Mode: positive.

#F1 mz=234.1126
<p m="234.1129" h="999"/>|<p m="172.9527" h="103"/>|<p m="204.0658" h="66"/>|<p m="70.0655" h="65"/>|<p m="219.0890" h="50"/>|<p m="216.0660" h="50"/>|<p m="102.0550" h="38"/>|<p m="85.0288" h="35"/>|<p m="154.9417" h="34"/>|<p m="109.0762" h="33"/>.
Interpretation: Small ions: 109.0762 C6H9N2+, 102.0550 C4H8NO2+, 85.0288 C4H5O2+, 70.0655 C4H8N+. Often a marker: 70.0655 (proline immonium); isomers are possible. No formula scored well. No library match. RT 0.5 min.

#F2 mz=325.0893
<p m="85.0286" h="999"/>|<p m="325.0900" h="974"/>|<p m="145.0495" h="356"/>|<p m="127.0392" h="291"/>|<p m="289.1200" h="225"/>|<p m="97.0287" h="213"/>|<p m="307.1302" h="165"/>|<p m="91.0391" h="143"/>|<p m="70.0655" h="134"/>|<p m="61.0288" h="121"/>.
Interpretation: Small ions: 145.0495 C6H9O4+, 127.0392 C6H7O3+, 97.0287 C5H5O2+, 91.0391 C3H7O3+, 85.0286 C4H5O2+, 70.0655 C4H8N+, 61.0288 C2H5O2+. No formula scored well. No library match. RT 0.5 min.

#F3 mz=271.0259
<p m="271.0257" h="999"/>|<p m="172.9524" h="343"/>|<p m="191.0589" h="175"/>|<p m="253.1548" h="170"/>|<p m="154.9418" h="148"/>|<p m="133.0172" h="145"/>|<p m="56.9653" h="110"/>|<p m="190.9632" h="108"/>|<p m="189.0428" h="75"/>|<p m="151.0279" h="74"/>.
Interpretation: Mass differences fit HPO3 to 191.0589. No formula scored well. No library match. RT 0.5 min.

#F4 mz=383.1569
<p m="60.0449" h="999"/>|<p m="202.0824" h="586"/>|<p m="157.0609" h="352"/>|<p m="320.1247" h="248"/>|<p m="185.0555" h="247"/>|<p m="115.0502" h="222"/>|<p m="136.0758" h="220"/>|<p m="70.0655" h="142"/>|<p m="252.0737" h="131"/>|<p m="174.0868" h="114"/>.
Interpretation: [M+H]+ of C16H22N4O7; a weak lead is Ser-Asn-Tyr, NC(=O)CC(NC(=O)C(N)CO)C(=O)NC(Cc1ccc(O)cc1)C(=O)O or something close to it. Class: Polypeptides. RT 0.5 min.
Peak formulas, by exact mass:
  320.1247 = C15H18N3O5+ (CH5NO2 lost)
  252.0737 = C11H12N2O5+•
  202.0824 = C7H12N3O4+
  185.0555 = C7H9N2O4+
  174.0868 = C6H12N3O3+
  157.0609 = C6H9N2O3+
  136.0758 = C8H10NO+
  115.0502 = C4H7N2O2+
  70.0655 = C4H8N+
  60.0449 = C2H6NO+
Candidates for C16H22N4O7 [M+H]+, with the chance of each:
  Ser-Asn-Tyr, NC(=O)CC(NC(=O)C(N)CO)C(=O)NC(Cc1ccc(O)cc1)C(=O)O (0.63)
  not listed (0.37)

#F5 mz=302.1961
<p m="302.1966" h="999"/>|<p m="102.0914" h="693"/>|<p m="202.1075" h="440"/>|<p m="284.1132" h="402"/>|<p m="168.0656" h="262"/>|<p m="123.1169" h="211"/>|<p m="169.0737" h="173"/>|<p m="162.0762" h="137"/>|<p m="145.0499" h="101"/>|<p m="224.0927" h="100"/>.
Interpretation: Tentatively CC1(C)CC(OC(=O)CCC(=O)O)CC(C)(C)N1CCO (C15H27NO5, [M+H]+). This scan alone may not settle the call. RT 0.5 min.
Peak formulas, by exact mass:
  302.1966 = precursor
  202.1075 = C9H16NO4+
  169.0737 = C8H11NO3+•
  162.0762 = C6H12NO4+
  145.0499 = C6H9O4+
  123.1169 = C9H15+
  102.0914 = C5H12NO+
Candidates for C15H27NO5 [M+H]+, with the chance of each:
  CC1(C)CC(OC(=O)CCC(=O)O)CC(C)(C)N1CCO (0.53)
  CC1(C)CC(O)CC(C)(C)N1CCOC(=O)CCC(=O)O (0.04)
  CCON1C(C)(C)CC(OC(=O)CCC(=O)O)CC1(C)C (0.03)
  CC(O)N1C(C)(C)CC(OC(=O)CCC(=O)O)CC1(C)C (0.03)
  not listed (0.37)

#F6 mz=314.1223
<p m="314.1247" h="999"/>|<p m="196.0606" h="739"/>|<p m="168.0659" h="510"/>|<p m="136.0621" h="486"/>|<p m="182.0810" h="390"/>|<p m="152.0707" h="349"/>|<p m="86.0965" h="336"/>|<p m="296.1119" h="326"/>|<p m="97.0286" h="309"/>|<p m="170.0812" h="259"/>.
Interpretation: Mass differences fit H2O to 296.1119, C5H8O4 to 182.0810, C6H10O5 to 152.0707. Small ions: 170.0812 C8H12NO3+, 168.0659 C8H10NO3+, 152.0707 C8H10NO2+, 136.0621 C5H6N5+, 97.0286 C5H5O2+, 86.0965 C5H12N+. Often a marker: 136.0621 (protonated adenine); isomers are possible. Ranked ion formulas (unconfirmed): C13H17N5NaO3+ 0.17. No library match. RT 0.5 min.

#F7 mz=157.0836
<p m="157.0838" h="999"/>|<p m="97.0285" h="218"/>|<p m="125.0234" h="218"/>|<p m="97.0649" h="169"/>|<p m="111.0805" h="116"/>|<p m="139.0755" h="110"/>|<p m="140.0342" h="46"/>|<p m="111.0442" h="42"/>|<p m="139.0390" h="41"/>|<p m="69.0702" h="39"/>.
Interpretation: Small ions: 111.0442 C6H7O2+, 97.0285 C5H5O2+. No formula scored well. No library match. RT 0.5 min.

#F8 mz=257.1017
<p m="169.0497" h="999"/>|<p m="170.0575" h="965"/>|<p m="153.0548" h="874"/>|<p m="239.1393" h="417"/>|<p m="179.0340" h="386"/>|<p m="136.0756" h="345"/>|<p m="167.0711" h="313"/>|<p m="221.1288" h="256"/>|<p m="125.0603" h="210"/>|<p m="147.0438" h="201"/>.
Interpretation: Best ion formula, uncertain: C12H17O6+. RT 0.5 min.
Peak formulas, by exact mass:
  179.0340 = C9H7O4+ (C3H10O2 lost)
  170.0575 = C8H10O4+•
  169.0497 = C8H9O4+ (C4H8O2 lost)
  167.0711 = C9H11O3+ (C3H6O3 lost)
  153.0548 = C8H9O3+
  147.0438 = C9H7O2+
  125.0603 = C7H9O2+

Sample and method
Organism: Homo sapiens
Mass spectrometer: Q Exactive
This injection: clinical group: Staphylococcus aureus device infection; treatment: bacteriophage therapy with antibiotics; time: day 13; extract: methanol-water (4:1); method: C18 reverse phase, positive ESI, Q Exactive; material: saliva swab
Study: Bacteriophage
Keywords: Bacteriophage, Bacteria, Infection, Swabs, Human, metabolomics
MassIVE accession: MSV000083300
